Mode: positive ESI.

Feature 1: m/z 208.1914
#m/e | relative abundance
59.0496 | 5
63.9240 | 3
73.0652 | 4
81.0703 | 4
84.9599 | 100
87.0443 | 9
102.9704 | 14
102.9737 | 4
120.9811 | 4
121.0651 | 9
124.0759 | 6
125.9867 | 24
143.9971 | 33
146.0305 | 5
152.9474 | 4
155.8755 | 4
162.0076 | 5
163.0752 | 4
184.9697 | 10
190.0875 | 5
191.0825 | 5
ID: Ion formula probably C10H26NO3+. This spectrum alone may not be enough to confirm it. Some main peaks are unassigned, so the spectrum may be mixed. Retention time: 2.8 min.

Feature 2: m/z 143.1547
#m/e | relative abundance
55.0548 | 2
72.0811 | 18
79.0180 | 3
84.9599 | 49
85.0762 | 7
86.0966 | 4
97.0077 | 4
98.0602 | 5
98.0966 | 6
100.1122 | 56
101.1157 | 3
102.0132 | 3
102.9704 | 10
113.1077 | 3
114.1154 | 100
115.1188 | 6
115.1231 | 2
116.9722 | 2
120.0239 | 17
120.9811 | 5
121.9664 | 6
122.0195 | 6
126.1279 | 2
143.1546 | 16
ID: Ion C8H19N2+, likely [M+H]+ of C8H18N2; structure open. Estimated probability 0.74. Retention time: 2.7 min.
Assigned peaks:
m/z 143.1546 C8H19N2+ precursor
m/z 100.1122 C6H14N+ (C2H5N lost)
m/z 98.0966 C6H12N+ (C2H7N lost)
m/z 85.0762 C4H9N2+ (C4H10 lost)
m/z 72.0811 C4H10N+ (C4H9N lost)

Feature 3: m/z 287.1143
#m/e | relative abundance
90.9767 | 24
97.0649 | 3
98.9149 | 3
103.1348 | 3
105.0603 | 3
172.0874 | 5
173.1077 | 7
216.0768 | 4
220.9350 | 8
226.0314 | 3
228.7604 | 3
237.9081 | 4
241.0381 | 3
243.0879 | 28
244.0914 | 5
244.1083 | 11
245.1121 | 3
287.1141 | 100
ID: Composition C14H15N4O3+; not identified further. A better scan would help confirm this. Retention time: 2.6 min.

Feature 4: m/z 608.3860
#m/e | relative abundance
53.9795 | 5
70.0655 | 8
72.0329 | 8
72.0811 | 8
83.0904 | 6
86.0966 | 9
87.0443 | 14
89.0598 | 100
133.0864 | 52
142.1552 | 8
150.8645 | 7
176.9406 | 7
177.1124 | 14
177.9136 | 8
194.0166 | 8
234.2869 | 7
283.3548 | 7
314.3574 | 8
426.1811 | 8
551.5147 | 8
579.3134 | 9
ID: [M+NH4]+ of C26H54O14, probably HO-PEG13-OH, OCCOCCOCCOCCOCCOCCOCCOCCOCCOCCOCCOCCOCCO. Likely class: Organooxygen compounds. A better scan would help confirm this. Estimated probability 0.79. Retention time: 2.8 min.
Assigned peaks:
m/z 177.1124 C8H17O4+ from *CCOCCOCCOCCO
m/z 133.0864 C6H13O3+ from *CCOCCOCCO
m/z 89.0598 C4H9O2+ from *CCOCCO
m/z 87.0443 C4H7O2+
Chance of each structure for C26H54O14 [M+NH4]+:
HO-PEG13-OH, OCCOCCOCCOCCOCCOCCOCCOCCOCCOCCOCCOCCOCCO, p=0.79
none of these, p=0.21

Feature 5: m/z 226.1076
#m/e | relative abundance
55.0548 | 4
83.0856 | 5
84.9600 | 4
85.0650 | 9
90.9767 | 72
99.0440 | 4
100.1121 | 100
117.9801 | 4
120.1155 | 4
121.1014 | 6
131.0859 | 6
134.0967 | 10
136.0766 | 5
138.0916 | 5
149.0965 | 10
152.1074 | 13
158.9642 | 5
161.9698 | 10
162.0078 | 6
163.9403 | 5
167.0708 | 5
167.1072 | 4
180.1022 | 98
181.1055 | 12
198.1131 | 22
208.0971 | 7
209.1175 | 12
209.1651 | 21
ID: Ion C11H16NO4+, likely [M+H]+ of C11H15NO4; structure open. Retention time: 2.6 min.

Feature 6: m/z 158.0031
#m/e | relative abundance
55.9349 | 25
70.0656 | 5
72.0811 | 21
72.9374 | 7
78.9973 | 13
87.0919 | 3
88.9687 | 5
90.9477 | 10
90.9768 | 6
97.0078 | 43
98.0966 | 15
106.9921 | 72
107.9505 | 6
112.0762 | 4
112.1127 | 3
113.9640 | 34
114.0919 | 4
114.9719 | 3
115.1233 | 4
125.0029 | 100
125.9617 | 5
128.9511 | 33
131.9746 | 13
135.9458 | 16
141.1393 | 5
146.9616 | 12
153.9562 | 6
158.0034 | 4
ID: No formula scored well. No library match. Retention time: 2.8 min.

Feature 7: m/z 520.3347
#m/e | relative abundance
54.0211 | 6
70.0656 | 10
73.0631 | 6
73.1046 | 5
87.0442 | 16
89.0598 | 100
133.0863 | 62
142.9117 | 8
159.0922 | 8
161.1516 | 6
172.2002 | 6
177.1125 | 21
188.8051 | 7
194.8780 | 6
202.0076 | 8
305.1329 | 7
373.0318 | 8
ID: [M+NH4]+ of C22H46O12, probably undecaethylene glycol, OCCOCCOCCOCCOCCOCCOCCOCCOCCOCCOCCO. A better scan would help confirm this. Estimated probability 0.74. Retention time: 2.7 min.
Assigned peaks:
m/z 177.1125 C8H17O4+ from *CCOCCOCCOCCO
m/z 133.0863 C6H13O3+ from *CCOCCOCCO
m/z 89.0598 C4H9O2+ from *CCOCCO
m/z 87.0442 C4H7O2+
Chance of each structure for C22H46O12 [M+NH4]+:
undecaethylene glycol, OCCOCCOCCOCCOCCOCCOCCOCCOCCOCCOCCO, p=0.74
none of these, p=0.26

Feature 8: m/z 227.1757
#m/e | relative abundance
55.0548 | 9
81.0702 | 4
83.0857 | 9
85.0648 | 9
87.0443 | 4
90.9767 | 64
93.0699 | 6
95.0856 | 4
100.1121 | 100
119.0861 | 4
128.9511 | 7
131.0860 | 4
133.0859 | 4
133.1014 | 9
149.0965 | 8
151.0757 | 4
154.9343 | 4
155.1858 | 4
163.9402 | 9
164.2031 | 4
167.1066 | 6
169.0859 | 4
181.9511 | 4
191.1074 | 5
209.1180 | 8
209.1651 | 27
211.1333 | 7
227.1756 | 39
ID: Ion formula probably C12H23N2O2+. Estimated probability 0.81. Retention time: 2.6 min.
Assigned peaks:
m/z 227.1756 C12H23N2O2+ precursor
m/z 209.1651 C12H21N2O+ (H2O lost)
m/z 167.1066 C10H15O2+ (C2H8N2 lost)
m/z 149.0965 C10H13O+ (C2H10N2O lost)
m/z 133.1014 C10H13+ (C2H10N2O2 lost)
m/z 131.0860 C10H11+ (C2H12N2O2 lost)
m/z 119.0861 C9H11+
m/z 100.1121 C6H14N+
m/z 93.0699 C7H9+
m/z 85.0648 C5H9O+
m/z 83.0857 C6H11+
m/z 81.0702 C6H9+
m/z 55.0548 C4H7+
Chance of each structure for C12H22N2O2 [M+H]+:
1,8-diazacyclotetradecane-2,7-dione, O=C1CCCCC(=O)NCCCCCCN1, p=0.23
none of these, p=0.77

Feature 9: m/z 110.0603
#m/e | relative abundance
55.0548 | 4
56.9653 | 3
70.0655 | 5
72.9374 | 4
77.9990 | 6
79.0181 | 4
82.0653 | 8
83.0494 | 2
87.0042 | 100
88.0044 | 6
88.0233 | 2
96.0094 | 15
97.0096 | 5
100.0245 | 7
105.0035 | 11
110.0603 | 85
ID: Ion formula probably C6H8NO+. Possibly formed in the source. Some main peaks are unassigned, so the spectrum may be mixed. Retention time: 2.8 min.

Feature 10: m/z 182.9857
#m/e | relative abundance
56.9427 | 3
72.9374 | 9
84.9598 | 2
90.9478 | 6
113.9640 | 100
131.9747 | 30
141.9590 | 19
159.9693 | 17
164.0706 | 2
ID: Likely inorganic or metal-containing ion. Estimated probability 0.80. Retention time: 2.7 min.

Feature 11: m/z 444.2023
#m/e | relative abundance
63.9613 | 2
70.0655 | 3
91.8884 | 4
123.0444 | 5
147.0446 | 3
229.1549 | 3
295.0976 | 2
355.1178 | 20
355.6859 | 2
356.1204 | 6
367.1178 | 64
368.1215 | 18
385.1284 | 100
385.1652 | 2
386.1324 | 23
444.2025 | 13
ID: Ion formula probably C24H30NO7+. Estimated probability 0.54. Retention time: 2.7 min.
Assigned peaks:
m/z 444.2025 C24H30NO7+ precursor
m/z 385.1284 C21H21O7+ (C3H9N lost)
m/z 367.1178 C21H19O6+ (C3H11NO lost)
m/z 355.1178 C20H19O6+ (C4H11NO lost)
m/z 123.0444 C7H7O2+

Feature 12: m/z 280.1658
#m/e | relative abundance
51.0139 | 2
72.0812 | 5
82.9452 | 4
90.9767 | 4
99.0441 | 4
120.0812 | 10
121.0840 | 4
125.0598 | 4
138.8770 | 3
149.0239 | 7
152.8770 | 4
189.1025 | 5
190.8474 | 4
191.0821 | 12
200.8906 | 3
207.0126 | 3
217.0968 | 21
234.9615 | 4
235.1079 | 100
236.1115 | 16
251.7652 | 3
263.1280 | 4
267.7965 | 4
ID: Ion formula probably C14H22N3O3+. Estimated probability 0.86. Retention time: 2.8 min.
Assigned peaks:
m/z 235.1079 C12H15N2O3+ (C2H7N lost)
m/z 217.0968 C12H13N2O2+ (C2H9NO lost)
m/z 191.0821 C10H11N2O2+ (C4H11NO lost)
m/z 189.1025 C11H13N2O+ (C3H9NO2 lost)
m/z 149.0239 C8H5O3+
m/z 120.0812 C8H10N+
m/z 99.0441 C5H7O2+
m/z 72.0812 C4H10N+

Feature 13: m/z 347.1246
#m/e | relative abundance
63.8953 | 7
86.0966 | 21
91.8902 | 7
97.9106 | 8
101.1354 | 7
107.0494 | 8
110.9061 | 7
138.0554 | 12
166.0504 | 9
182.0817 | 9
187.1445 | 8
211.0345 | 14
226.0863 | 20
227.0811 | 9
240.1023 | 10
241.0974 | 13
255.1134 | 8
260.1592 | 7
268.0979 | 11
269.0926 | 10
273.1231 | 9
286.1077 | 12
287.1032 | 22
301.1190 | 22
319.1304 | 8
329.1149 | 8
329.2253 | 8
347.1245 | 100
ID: Ion C17H19N2O6+, likely [M+H]+ of C17H18N2O6; structure open. Estimated probability 0.78. Retention time: 2.6 min.
Assigned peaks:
m/z 347.1245 C17H19N2O6+ precursor
m/z 319.1304 C16H19N2O5+ (CO lost)
m/z 301.1190 C16H17N2O4+ (CH2O2 lost)
m/z 287.1032 C15H15N2O4+ (C2H4O2 lost)
m/z 286.1077 C16H16NO4+ (CH3NO2 lost)
m/z 273.1231 C15H17N2O3+ (C2H2O3 lost)
m/z 269.0926 C15H13N2O3+ (C2H6O3 lost)
m/z 268.0979 C16H14NO3+ (CH5NO3 lost)
m/z 255.1134 C15H15N2O2+ (C2H4O4 lost)
m/z 241.0974 C14H13N2O2+
m/z 240.1023 C15H14NO2+
m/z 227.0811 C13H11N2O2+
m/z 226.0863 C14H12NO2+
m/z 211.0345 C8H7N2O5+
m/z 182.0817 C9H12NO3+
m/z 166.0504 C8H8NO3+
m/z 138.0554 C7H8NO2+
m/z 107.0494 C7H7O+
m/z 86.0966 C5H12N+

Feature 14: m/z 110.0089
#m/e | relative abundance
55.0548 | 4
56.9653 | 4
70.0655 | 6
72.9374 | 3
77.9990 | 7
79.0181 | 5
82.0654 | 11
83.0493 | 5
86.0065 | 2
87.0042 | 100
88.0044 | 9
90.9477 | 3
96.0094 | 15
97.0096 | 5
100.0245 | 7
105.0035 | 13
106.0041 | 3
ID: Reads as magnesium adduct ion (MgC3H4NO2+). Estimated probability 0.94. Retention time: 2.8 min.

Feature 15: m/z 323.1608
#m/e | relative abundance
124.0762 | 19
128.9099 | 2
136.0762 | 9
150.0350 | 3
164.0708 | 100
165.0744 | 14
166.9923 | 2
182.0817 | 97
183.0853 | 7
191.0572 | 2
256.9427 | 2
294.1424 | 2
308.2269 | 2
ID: Ion formula probably C16H23N2O5+. Estimated probability 0.51. Retention time: 2.7 min.
Assigned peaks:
m/z 182.0817 C9H12NO3+
m/z 164.0708 C9H10NO2+
m/z 136.0762 C8H10NO+
m/z 124.0762 C7H10NO+

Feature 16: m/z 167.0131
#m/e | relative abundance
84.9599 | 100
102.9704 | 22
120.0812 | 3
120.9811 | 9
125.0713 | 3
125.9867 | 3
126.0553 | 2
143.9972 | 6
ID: Likely inorganic or metal-containing ion. Estimated probability 0.80. Retention time: 2.7 min.

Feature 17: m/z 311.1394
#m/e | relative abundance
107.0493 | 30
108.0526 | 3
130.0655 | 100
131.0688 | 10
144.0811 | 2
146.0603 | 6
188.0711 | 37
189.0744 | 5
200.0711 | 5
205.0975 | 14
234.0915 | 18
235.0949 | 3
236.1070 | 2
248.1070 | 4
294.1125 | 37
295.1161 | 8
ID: [M+H]+ of C18H18N2O3; a weak lead is O=C(O)C(Cc1c[nH]c2ccccc12)NCc1ccc(O)cc1 or something close to it. Estimated probability 0.52. Retention time: 2.6 min.
Assigned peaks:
m/z 294.1125 C18H16NO3+ (NH3 lost)
m/z 234.0915 C16H12NO+ (C2H7NO2 lost)
m/z 205.0975 C11H13N2O2+
m/z 200.0711 C12H10NO2+
m/z 188.0711 C11H10NO2+
m/z 146.0603 C9H8NO+
m/z 130.0655 C9H8N+
m/z 107.0493 C7H7O+
Chance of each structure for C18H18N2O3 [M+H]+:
O=C(O)C(Cc1c[nH]c2ccccc12)NCc1ccc(O)cc1, p=0.31
none of these, p=0.69

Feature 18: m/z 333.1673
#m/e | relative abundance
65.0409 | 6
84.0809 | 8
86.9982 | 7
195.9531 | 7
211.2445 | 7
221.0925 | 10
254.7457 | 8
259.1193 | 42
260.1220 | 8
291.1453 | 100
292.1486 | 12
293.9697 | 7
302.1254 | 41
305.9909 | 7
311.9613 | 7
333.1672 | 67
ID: Ion formula probably C15H21N6O3+. A better scan would help confirm this. Estimated probability 0.69. Retention time: 2.7 min.
Assigned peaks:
m/z 333.1672 C15H21N6O3+ precursor
m/z 302.1254 C14H16N5O3+ (CH5N lost)
m/z 291.1453 C14H19N4O3+ (CH2N2 lost)
m/z 259.1193 C13H15N4O2+ (C2H6N2O lost)
m/z 221.0925 C11H13N2O3+
m/z 84.0809 C5H10N+

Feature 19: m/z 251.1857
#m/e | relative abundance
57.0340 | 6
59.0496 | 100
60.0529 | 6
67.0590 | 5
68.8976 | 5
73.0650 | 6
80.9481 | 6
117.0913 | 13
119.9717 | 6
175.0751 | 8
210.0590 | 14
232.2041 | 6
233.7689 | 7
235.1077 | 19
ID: Ion C12H27O5+, likely [M+H]+ of C12H26O5; structure open. Likely class: Organooxygen compounds. A better scan would help confirm this. Estimated probability 0.92. Retention time: 2.8 min.
Assigned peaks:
m/z 117.0913 C6H13O2+
m/z 73.0650 C4H9O+
m/z 59.0496 C3H7O+
m/z 57.0340 C3H5O+
Chance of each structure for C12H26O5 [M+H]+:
Tetrapropylene glycol, CC(O)COC(C)COC(C)COC(C)CO, p=0.47
CC(O)COC(C)COCC(C)OCC(C)O, p=0.05
1-[2-[2-(2-hydroxypropoxy)propoxy]propoxy]propan-2-ol, CC(O)COCC(C)OCC(C)OCC(C)O, p=0.04
CC(O)COCC(C)OC(C)COCC(C)O, p=0.04
3-[3-[3-(3-hydroxypropoxy)propoxy]propoxy]propan-1-ol, OCCCOCCCOCCCOCCCO, p=0.04
none of these, p=0.36

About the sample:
Sample origin: Homo sapiens
Acquired on: Q Exactive
Preparation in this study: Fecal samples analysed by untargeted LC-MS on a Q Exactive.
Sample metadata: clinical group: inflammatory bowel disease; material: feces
Project: IBD Stool Samples Metabolomics
